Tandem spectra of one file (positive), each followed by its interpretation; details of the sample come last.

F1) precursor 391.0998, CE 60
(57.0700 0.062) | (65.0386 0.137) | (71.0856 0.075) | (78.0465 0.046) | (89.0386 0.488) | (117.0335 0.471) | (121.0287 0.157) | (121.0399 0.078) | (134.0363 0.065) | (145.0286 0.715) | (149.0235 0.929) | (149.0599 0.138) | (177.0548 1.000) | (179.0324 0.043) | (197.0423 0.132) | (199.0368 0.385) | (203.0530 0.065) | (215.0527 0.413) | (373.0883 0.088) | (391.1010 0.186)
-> [M+Na]+ of C17H20O9; best candidate, uncertain: 3-O-Feruloylquinic acid, COc1cc(C=CC(=O)OC2CC(O)(C(=O)O)CC(O)C2O)ccc1O. It comes off at 234 s.
Peak formulas, by exact mass: 57.0700 = C4H9+; 65.0386 = C5H5+; 71.0856 = C5H11+; 89.0386 = C7H5+; 117.0335 = C8H5O+; 121.0287 = C7H5O2+; 145.0286 = C9H5O2+; 149.0235 = C8H5O3+; 149.0599 = C9H9O2+; 177.0548 = C10H9O3+; 179.0324 = C7H8NaO4+; 197.0423 = C7H10NaO5+; 199.0368 = C10H8NaO3+; 203.0530 = C6H12NaO6+; 215.0527 = C7H12NaO6+; 391.1010 = C17H20NaO9+ precursor
Possible structures for C17H20O9 [M+Na]+ (probability): 3-O-Feruloylquinic acid, COc1cc(C=CC(=O)OC2CC(O)(C(=O)O)CC(O)C2O)ccc1O, p=0.67; 4-Feruloylquinic acid, COc1cc(C=CC(=O)OC2C(O)CC(O)(C(=O)O)CC2O)ccc1O, p=0.12; COc1ccc(C=CC(=O)OC2C(O)CC(O)(C(=O)O)CC2O)cc1O, p=0.03; not listed, p=0.18

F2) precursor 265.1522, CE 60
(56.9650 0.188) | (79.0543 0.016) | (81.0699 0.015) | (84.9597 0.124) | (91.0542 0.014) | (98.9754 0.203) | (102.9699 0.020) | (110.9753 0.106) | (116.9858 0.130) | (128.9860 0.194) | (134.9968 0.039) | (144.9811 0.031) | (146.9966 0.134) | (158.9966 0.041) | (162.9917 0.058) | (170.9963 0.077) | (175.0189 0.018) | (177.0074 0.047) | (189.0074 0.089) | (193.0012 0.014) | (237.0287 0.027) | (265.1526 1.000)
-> The ion is C12H22N2NaO3+. This ion alone may not settle the call. Some main peaks are unassigned, so the spectrum may be mixed. It comes off at 224 s.

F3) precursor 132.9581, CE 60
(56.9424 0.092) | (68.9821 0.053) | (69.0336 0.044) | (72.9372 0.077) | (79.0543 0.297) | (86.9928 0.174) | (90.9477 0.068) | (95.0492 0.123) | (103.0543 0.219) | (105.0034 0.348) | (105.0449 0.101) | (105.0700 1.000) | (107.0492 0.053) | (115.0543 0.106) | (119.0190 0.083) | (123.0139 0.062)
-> Probably not a sample metabolite as such: iron adduct ion, FeC2H5O3+. A better scan would help confirm this. The spectrum may be mixed. It comes off at 218 s.

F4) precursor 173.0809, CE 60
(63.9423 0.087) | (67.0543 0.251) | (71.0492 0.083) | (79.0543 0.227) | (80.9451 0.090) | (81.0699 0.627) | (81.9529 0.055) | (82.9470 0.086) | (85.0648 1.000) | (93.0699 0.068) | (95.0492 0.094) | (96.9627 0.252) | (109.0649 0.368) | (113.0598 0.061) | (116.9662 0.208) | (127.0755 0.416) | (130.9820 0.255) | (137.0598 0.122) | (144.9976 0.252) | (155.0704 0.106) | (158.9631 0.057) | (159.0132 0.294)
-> C8H13O4+; most likely C8H12O4 as [M+H]+. No structure assigned. The spectrum may be mixed. It comes off at 218 s.
Peak formulas, by exact mass: 67.0543 = C5H7+; 71.0492 = C4H7O+; 79.0543 = C6H7+ (loss of C2H6O4); 81.0699 = C6H9+ (loss of C2H4O4); 85.0648 = C5H9O+ (loss of C3H4O3); 93.0699 = C7H9+ (loss of CH4O4); 95.0492 = C6H7O+ (loss of C2H6O3); 109.0649 = C7H9O+ (loss of CH2O2 + H2O); 113.0598 = C6H9O2+ (loss of C2H4O2); 127.0755 = C7H11O2+ (loss of CH2O2); 137.0598 = C8H9O2+ (loss of 2 H2O); 155.0704 = C8H11O3+ (loss of H2O)

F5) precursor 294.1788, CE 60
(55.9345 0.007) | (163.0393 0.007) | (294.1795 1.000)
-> The ion is C13H25N3NaO3+. This ion alone may not settle the call. It comes off at 226 s.

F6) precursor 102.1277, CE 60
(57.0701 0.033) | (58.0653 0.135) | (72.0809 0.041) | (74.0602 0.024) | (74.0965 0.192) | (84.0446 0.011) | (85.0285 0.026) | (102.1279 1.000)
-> [M+H]+ of C6H15N; best candidate, uncertain: Triethylamine, CCN(CC)CC. Likely class: Organonitrogen compounds. It comes off at 222 s.
Peak formulas, by exact mass: 57.0701 = C4H9+ (loss of C2H7N); 58.0653 = C3H8N+ (loss of C3H8); 72.0809 = C4H10N+ (loss of C2H6); 74.0965 = C4H12N+ (loss of C2H4); 102.1279 = C6H16N+ precursor
Possible structures for C6H15N [M+H]+ (probability): Triethylamine, CCN(CC)CC, p=0.61; not listed, p=0.39

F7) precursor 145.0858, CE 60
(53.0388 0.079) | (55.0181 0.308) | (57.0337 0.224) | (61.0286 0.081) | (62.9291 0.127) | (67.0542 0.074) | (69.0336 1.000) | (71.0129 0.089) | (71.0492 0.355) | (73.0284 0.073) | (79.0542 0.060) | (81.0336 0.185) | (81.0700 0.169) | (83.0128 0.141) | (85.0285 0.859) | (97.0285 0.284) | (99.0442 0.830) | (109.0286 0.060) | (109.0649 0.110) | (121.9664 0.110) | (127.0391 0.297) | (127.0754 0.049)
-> C7H13O3+; most likely C7H12O3 as [M+H]+. No structure assigned. The spectrum may be mixed. It comes off at 222 s.
Peak formulas, by exact mass: 53.0388 = C4H5+ (loss of C3H8O3); 55.0181 = C3H3O+ (loss of C4H10O2); 57.0337 = C3H5O+ (loss of C4H8O2); 61.0286 = C2H5O2+ (loss of C5H8O); 67.0542 = C5H7+ (loss of C2H6O3); 69.0336 = C4H5O+ (loss of C3H8O2); 71.0129 = C3H3O2+ (loss of C4H10O); 71.0492 = C4H7O+ (loss of C3H6O2); 73.0284 = C3H5O2+ (loss of C4H8O); 79.0542 = C6H7+ (loss of CH6O3); 81.0336 = C5H5O+ (loss of C2H8O2); 81.0700 = C6H9+ (loss of CH2O2 + H2O); 83.0128 = C4H3O2+ (loss of C3H10O); 85.0285 = C4H5O2+ (loss of C3H8O); 97.0285 = C5H5O2+ (loss of C2H8O); 99.0442 = C5H7O2+ (loss of C2H6O); 109.0649 = C7H9O+ (loss of 2 H2O); 127.0754 = C7H11O2+ (loss of H2O)

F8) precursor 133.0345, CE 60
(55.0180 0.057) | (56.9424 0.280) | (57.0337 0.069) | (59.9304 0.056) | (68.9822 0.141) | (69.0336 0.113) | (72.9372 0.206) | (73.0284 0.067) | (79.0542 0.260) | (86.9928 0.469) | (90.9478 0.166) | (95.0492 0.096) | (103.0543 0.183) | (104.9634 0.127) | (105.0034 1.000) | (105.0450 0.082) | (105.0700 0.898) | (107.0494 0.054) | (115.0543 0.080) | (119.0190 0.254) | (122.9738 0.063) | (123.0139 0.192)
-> Probably not a sample metabolite as such: magnesium adduct ion, MgC3H9O4+. The spectrum may be mixed. It comes off at 220 s.

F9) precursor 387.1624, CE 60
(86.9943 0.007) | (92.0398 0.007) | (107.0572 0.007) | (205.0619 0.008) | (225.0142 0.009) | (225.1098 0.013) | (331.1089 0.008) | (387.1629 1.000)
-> Tentative composition C16H28NaO9+. A better scan would help confirm this. It comes off at 228 s.

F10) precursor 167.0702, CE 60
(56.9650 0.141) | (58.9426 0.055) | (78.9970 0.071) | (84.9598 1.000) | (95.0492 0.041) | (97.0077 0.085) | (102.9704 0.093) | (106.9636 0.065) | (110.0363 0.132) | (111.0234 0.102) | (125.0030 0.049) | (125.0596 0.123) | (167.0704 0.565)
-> Tentative composition C9H11O3+. Possibly formed in the source. Some main peaks are unassigned, so the spectrum may be mixed. It comes off at 231 s.

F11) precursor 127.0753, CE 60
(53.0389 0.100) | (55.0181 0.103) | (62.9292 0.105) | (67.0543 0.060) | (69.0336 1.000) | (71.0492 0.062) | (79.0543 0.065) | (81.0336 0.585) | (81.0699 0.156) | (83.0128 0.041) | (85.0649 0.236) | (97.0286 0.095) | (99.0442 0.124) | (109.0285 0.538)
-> C7H11O2+; most likely C7H10O2 as [M+H]+. No structure assigned. The spectrum may be mixed. It comes off at 219 s.
Peak formulas, by exact mass: 53.0389 = C4H5+ (loss of C3H6O2); 55.0181 = C3H3O+ (loss of C4H8O); 67.0543 = C5H7+ (loss of C2H4O2); 69.0336 = C4H5O+ (loss of C3H6O); 71.0492 = C4H7O+ (loss of C3H4O); 79.0543 = C6H7+ (loss of CH4O2); 81.0336 = C5H5O+ (loss of C2H6O); 81.0699 = C6H9+ (loss of CH2O2); 83.0128 = C4H3O2+ (loss of C3H8); 85.0649 = C5H9O+ (loss of C2H2O); 97.0286 = C5H5O2+ (loss of C2H6); 99.0442 = C5H7O2+ (loss of C2H4)
Possible structures for C7H10O2 [M+H]+ (probability): 2-(Ethoxymethyl)furan, CCOCc1ccco1, p=0.14; 6-oxohept-3-enal, CC(=O)CC=CCC=O, p=0.14; 4-hydroxyhepta-3,5-dien-2-one, CC=CC(O)=CC(C)=O, p=0.12; not listed, p=0.60

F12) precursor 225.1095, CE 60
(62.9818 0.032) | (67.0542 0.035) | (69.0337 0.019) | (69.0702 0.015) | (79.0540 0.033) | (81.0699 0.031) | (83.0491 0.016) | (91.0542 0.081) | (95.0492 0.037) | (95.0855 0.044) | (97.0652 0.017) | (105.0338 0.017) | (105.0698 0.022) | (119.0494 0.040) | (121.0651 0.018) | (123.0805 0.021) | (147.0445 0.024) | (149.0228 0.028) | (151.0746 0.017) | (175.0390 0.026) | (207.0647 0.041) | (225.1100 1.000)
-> C10H18NaO4+; most likely C10H18O4 as [M+Na]+. No structure assigned. A better scan would help confirm this. It comes off at 234 s.
Peak formulas, by exact mass: 67.0542 = C5H7+; 69.0337 = C4H5O+; 69.0702 = C5H9+; 79.0540 = C6H7+; 81.0699 = C6H9+; 83.0491 = C5H7O+; 91.0542 = C7H7+; 95.0492 = C6H7O+; 95.0855 = C7H11+; 97.0652 = C6H9O+; 105.0338 = C7H5O+; 105.0698 = C8H9+; 119.0494 = C8H7O+; 121.0651 = C8H9O+; 123.0805 = C8H11O+; 151.0746 = C9H11O2+ (loss of CH7NaO2); 225.1100 = C10H18NaO4+ precursor
Possible structures for C10H18O4 [M+Na]+ (probability): Sebacic acid, O=C(O)CCCCCCCCC(=O)O, p=0.21; not listed, p=0.79

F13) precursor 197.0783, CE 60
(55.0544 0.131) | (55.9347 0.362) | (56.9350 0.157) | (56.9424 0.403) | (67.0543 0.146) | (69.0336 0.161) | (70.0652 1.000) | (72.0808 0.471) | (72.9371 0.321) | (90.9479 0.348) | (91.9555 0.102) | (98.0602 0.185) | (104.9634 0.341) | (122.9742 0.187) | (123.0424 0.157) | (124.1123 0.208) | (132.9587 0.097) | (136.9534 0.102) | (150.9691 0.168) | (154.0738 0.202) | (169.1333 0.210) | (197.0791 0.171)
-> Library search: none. No confident formula. Losses from the precursor: HNCO to 154.0738. Small ions: 69.0336 C4H5O+, 67.0543 C5H7+, 55.0544 C4H7+. It comes off at 229 s.

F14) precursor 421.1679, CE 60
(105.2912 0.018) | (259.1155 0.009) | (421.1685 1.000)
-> Tentative composition C16H30NaO11+. A better scan would help confirm this. It comes off at 219 s.

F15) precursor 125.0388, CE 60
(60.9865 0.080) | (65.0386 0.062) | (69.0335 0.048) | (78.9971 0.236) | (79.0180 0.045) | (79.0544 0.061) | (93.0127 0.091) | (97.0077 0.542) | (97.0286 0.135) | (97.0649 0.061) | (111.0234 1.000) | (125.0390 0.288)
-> Probably not a sample metabolite as such: aluminium adduct ion, AlC2H10O4+. It comes off at 230 s.

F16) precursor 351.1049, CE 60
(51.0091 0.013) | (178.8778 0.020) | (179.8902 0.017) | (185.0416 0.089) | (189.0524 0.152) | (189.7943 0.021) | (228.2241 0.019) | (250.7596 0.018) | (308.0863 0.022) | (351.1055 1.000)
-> Tentative composition C15H20NaO8+. It comes off at 228 s.
Peak formulas, by exact mass: 185.0416 = C6H10NaO5+; 189.0524 = C9H10NaO3+; 308.0863 = C13H17NaO7+•; 351.1055 = C15H20NaO8+ precursor
Possible structures for C15H20O8 [M+Na]+ (probability): Paeonoside, COc1ccc(C(C)=O)c(OC2OC(CO)C(O)C(O)C2O)c1, p=0.11; not listed, p=0.89

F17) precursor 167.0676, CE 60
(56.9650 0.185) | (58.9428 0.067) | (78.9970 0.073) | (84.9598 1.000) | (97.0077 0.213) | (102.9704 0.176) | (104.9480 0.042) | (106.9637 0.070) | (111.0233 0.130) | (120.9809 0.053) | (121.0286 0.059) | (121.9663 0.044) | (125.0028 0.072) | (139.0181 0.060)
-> The ion is C7H12NaO3+. This ion alone may not settle the call. Some main peaks are unassigned, so the spectrum may be mixed. It comes off at 223 s.

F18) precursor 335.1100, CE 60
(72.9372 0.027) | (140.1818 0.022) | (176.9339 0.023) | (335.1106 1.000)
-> Tentative composition C15H20NaO7+. This ion alone may not settle the call. It comes off at 218 s.

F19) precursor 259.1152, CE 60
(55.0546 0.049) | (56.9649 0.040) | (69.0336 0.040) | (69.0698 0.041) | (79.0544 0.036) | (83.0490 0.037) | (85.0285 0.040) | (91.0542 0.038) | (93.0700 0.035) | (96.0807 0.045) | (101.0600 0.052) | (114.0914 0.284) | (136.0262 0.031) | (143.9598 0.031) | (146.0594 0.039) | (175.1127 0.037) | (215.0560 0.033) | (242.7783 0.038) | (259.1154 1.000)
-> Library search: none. No confident formula. Small ions: 114.0914 C6H12NO+, 101.0600 C5H9O2+, 96.0807 C6H10N+, 93.0700 C7H9+, 91.0542 C7H7+, 83.0490 C5H7O+, 79.0544 C6H7+, 69.0698 C5H9+, 69.0336 C4H5O+, 55.0546 C4H7+. It comes off at 226 s.

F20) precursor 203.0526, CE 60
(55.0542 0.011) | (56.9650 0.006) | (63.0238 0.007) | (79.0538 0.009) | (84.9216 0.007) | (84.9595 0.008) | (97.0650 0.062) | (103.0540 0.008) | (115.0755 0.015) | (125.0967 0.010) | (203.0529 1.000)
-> The ion is C6H12NaO6+. A better scan would help confirm this. It comes off at 230 s.
Peak formulas, by exact mass: 55.0542 = C4H7+; 63.0238 = C5H3+; 203.0529 = C6H12NaO6+ precursor

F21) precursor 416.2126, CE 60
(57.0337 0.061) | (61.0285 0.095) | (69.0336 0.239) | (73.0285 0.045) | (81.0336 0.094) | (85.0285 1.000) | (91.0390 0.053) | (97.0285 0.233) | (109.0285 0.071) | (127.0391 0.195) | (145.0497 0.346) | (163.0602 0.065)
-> [M+NH4]+ of C16H30O11; a weak lead is CCCCOC1OC(CO)C(OC2OC(CO)C(O)C(O)C2O)C(O)C1O or something close to it. It comes off at 220 s.
Peak formulas, by exact mass: 57.0337 = C3H5O+; 61.0285 = C2H5O2+; 69.0336 = C4H5O+; 73.0285 = C3H5O2+; 81.0336 = C5H5O+; 85.0285 = C4H5O2+; 91.0390 = C3H7O3+; 97.0285 = C5H5O2+; 109.0285 = C6H5O2+; 127.0391 = C6H7O3+; 145.0497 = C6H9O4+; 163.0602 = C6H11O5+
Possible structures for C16H30O11 [M+NH4]+ (probability): CCCCOC1OC(CO)C(OC2OC(CO)C(O)C(O)C2O)C(O)C1O, p=0.34; not listed, p=0.66

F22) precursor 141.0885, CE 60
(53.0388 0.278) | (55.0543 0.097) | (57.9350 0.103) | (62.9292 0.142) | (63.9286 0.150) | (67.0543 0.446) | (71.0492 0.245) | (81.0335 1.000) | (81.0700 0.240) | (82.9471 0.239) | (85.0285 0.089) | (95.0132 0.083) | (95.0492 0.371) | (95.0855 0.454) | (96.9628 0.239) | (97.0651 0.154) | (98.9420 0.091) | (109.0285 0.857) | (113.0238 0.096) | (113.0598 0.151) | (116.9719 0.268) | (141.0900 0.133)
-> Tentative composition C8H13O2+. It comes off at 229 s.
Peak formulas, by exact mass: 53.0388 = C4H5+ (loss of C4H8O2); 55.0543 = C4H7+ (loss of C4H6O2); 67.0543 = C5H7+ (loss of C3H6O2); 71.0492 = C4H7O+ (loss of C4H6O); 81.0335 = C5H5O+ (loss of C3H8O); 81.0700 = C6H9+ (loss of C2H4O2); 85.0285 = C4H5O2+ (loss of C4H8); 95.0492 = C6H7O+ (loss of C2H6O); 95.0855 = C7H11+ (loss of CH2O2); 97.0651 = C6H9O+ (loss of C2H4O); 113.0598 = C6H9O2+ (loss of C2H4); 141.0900 = C8H13O2+ precursor

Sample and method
Sample origin: Cormus domestica
Instrument: Thermo Q Exactive Orbitrap
Preparation in this study: Freeze-dried fruit extracted with cold ethanol:water (4:1), sonicated, centrifuged. UPLC BEH C18, water/methanol with 0.1% formic acid gradient, Q Exactive Orbitrap positive mode, Compound Discoverer processing.
Method: positive mode, data-dependent top5 MS2
Extract: ethanol:water 4:1
Material: fruit
Time: T2 (ripening stage 2)
Sample: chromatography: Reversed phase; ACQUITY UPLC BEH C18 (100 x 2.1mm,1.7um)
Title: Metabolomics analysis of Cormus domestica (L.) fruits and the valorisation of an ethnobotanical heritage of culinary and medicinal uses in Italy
